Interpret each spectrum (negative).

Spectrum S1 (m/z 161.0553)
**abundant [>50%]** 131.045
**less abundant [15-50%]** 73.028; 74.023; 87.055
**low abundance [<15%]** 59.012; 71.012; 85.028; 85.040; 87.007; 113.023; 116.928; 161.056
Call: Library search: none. No confident formula. Mass differences fit CH2O to 131.045. Fragments with one fitting formula: 87.055 C3H7N2O-, 74.023 C2H4NO2-, 73.028 C3H5O2-, 71.012 C3H3O2-, 59.012 C2H3O2-. Possible markers: 74.023 (glycinate). The spectrum may be mixed. Elutes at 9.3 min. CE 30.

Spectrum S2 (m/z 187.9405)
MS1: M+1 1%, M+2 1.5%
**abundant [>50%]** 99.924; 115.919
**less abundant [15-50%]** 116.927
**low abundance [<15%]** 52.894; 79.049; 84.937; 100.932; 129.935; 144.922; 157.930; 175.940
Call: Reads as inorganic or metal-containing ion. Confidence 0.80. Elutes at 9.4 min. CE 30.

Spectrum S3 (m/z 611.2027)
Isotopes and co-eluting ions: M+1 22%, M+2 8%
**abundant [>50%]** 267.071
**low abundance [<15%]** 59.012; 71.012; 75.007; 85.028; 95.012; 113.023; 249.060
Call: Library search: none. Tentative formulas, best first: C27H35N2O14- (100% of fragment height). Elutes at 9.2 min. CE 30.

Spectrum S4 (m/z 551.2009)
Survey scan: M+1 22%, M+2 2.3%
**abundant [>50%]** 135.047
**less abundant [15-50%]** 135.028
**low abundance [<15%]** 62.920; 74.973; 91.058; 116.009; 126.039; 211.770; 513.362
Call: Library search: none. Tentative formulas, best first: C21H35N4O11S- (74% of fragment height). Elutes at 9.4 min. CE 30.

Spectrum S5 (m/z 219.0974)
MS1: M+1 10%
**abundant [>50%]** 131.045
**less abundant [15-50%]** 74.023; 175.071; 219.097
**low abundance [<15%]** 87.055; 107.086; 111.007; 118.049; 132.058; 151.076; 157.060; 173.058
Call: Tentatively threonyl-threonine, CC(O)C(N)C(=O)NC(C(=O)O)C(C)O or a related isomer (C8H16N2O5, [M-H]-). Confidence 0.69. Elutes at 9.0 min. CE 30.
Assigned peaks: 219.097: C8H15N2O5- precursor | 175.071: C6H11N2O4- (C2H4O lost) | 131.045: C4H7N2O3- (C4H8O2 lost) | 118.049: C4H8NO3- (C4H7NO2 lost) | 87.055: C3H7N2O- (C5H8O4 lost) | 74.023: C2H4NO2- (C6H11NO3 lost)
Chance of each structure for C8H16N2O5 [M-H]-: threonyl-threonine, CC(O)C(N)C(=O)NC(C(=O)O)C(C)O, p=0.69 | not listed, p=0.31

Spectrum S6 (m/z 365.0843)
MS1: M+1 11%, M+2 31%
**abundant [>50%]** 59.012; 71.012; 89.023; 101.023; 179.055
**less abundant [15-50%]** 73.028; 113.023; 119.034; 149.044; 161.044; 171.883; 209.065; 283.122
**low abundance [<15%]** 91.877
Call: Tentative composition C11H22ClO11-. Another ion of the same compound would help confirm this. Confidence 0.70. Elutes at 9.1 min. CE 30.
Assigned peaks: 209.065: C7H13O7- (C4H9ClO4 lost) | 179.055: C6H11O6- (C5H11ClO5 lost) | 161.044: C6H9O5- | 149.044: C5H9O5- | 119.034: C4H7O4- | 113.023: C5H5O3- | 101.023: C4H5O3- | 89.023: C3H5O3- | 73.028: C3H5O2- | 71.012: C3H3O2- | 59.012: C2H3O2-

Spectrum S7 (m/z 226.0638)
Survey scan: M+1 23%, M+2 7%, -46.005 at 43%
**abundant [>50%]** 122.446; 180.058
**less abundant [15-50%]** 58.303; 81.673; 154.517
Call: Composition C7H13O8-; not identified further. The selected precursor is its M+1 isotope peak. Elutes at 9.0 min. CE 30.

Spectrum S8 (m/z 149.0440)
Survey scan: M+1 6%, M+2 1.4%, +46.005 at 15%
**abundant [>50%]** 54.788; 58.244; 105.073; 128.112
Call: Composition C5H9O5-; not identified further. A better scan would help confirm this. Much of the strong signal is not assigned to this ion. Elutes at 9.4 min. CE 30.

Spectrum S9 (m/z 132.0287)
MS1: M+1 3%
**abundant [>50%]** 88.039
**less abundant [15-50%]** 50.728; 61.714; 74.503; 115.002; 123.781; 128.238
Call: [M-H]- of C4H7NO4: Aspartic acid, NC(CC(=O)O)C(=O)O. Class: Carboxylic acids and derivatives. Confidence 0.96. Elutes at 9.4 min. CE 30.
Assigned peaks: 115.002: C4H3O4- (NH3 lost) | 88.039: C3H6NO2- (CO2 lost)
Chance of each structure for C4H7NO4 [M-H]-: Aspartic acid, NC(CC(=O)O)C(=O)O, p=0.96 | not listed, p=0.04

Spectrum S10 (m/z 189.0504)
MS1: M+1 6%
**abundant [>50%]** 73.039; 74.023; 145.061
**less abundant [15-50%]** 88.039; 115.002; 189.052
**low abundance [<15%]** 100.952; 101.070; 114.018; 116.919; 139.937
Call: Likely Glycyl-dl-aspartic acid, NCC(=O)NC(CC(=O)O)C(=O)O or a close isomer (C6H10N2O5, [M-H]-). Confidence 0.74. Elutes at 9.3 min. CE 30.
Assigned peaks: 145.061: C5H9N2O3- (CO2 lost) | 115.002: C4H3O4- (C2H6N2O lost) | 114.018: C4H4NO3- (C2H5NO2 lost) | 101.070: C4H9N2O- (C2O4 lost) | 88.039: C3H6NO2- (C3H3NO3 lost) | 74.023: C2H4NO2- (C4H5NO3 lost) | 73.039: C2H5N2O- (C4H4O4 lost)
Chance of each structure for C6H10N2O5 [M-H]-: Glycyl-dl-aspartic acid, NCC(=O)NC(CC(=O)O)C(=O)O, p=0.74 | not listed, p=0.26

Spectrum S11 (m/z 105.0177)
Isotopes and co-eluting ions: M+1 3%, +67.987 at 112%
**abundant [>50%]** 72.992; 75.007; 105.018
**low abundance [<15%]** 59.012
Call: Tentative composition C3H5O4-. Confidence 0.85. Elutes at 9.0 min. CE 30.
Assigned peaks: 105.018: C3H5O4- precursor | 75.007: C2H3O3- (CH2O lost) | 72.992: C2HO3- (CH4O lost) | 59.012: C2H3O2- (CH2O2 lost)

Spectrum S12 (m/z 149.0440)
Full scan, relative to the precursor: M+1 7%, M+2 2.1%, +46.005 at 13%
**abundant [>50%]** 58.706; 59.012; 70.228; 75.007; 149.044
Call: Tentative composition C5H9O5-. Confidence 0.73. Elutes at 9.3 min. CE 30.
Assigned peaks: 149.044: C5H9O5- precursor | 75.007: C2H3O3- (C3H6O2 lost) | 59.012: C2H3O2- (C3H6O3 lost)

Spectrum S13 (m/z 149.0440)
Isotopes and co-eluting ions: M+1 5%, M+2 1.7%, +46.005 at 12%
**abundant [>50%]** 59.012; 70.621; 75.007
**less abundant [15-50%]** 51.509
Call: Tentative composition C5H9O5-. Confidence 0.73. Elutes at 9.3 min. CE 30.
Assigned peaks: 75.007: C2H3O3- (C3H6O2 lost) | 59.012: C2H3O2- (C3H6O3 lost)

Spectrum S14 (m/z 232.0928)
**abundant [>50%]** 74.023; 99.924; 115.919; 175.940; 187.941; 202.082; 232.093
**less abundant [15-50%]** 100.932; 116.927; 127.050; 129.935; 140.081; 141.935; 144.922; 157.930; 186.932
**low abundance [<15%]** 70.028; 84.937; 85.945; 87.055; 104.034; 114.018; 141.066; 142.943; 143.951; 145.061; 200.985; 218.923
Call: C8H14N3O5-; most likely C8H15N3O5 as [M-H]-. No structure assigned. Much of the strong signal is not assigned to this ion. The spectrum may be mixed. Elutes at 9.4 min. CE 30.

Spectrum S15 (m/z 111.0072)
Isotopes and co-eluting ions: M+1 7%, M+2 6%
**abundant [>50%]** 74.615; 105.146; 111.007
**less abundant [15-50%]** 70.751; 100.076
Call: Composition C5H3O3-; not identified further. A better scan would help confirm this. Much of the strong signal is not assigned to this ion. Elutes at 9.0 min. CE 30.

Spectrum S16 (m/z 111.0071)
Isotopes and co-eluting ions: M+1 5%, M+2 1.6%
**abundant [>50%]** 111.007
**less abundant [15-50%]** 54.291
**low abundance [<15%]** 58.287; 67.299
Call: Composition C5H3O3-; not identified further. A better scan would help confirm this. Elutes at 9.0 min. CE 30.

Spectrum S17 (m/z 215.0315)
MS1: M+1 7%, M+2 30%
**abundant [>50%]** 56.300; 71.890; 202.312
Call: Composition C5H12O7P-; not identified further. A better scan would help confirm this. Elutes at 9.1 min. CE 30.

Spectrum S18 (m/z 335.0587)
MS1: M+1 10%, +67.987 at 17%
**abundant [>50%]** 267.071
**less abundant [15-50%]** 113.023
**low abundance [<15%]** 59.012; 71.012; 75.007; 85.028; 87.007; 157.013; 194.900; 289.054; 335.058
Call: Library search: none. Tentative formulas, best first: C12H15O11- (95% of fragment height). Under C12H15O11-: fragments: 289.054 C11H13O9-, 113.023 C5H5O3-, 85.028 C4H5O2-, 71.012 C3H3O2-, 59.012 C2H3O2-. Elutes at 9.2 min. CE 30.

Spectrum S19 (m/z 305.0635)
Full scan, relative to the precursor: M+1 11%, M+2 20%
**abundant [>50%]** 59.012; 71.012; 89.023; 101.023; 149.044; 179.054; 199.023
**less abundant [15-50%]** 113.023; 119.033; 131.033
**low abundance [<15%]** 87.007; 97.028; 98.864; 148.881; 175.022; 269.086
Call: C9H18ClO9-; most likely C9H18O9 as [M+Cl]-. No structure assigned. Confidence 0.75. Elutes at 9.1 min. CE 30.
Assigned peaks: 269.086: C9H17O9- (HCl lost) | 179.054: C6H11O6- (C3H7ClO3 lost) | 175.022: C6H7O6- (C3H11ClO3 lost) | 149.044: C5H9O5- (C4H9ClO4 lost) | 131.033: C5H7O4- (C4H11ClO5 lost) | 119.033: C4H7O4- (C5H11ClO5 lost) | 113.023: C5H5O3- (C4H13ClO6 lost) | 101.023: C4H5O3- | 97.028: C5H5O2- | 89.023: C3H5O3- | 87.007: C3H3O3- | 71.012: C3H3O2- | 59.012: C2H3O2-

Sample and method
Species: Homo sapiens
MS platform: Thermo Q Exactive Plus Orbitrap
Preparation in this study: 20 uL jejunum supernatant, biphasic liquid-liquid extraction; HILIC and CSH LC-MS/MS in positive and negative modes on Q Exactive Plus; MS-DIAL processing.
Sample metadata: time: time point 6; method: HILIC, negative mode; material: jejunum lumen supernatant; factor: Time point 6
Dataset: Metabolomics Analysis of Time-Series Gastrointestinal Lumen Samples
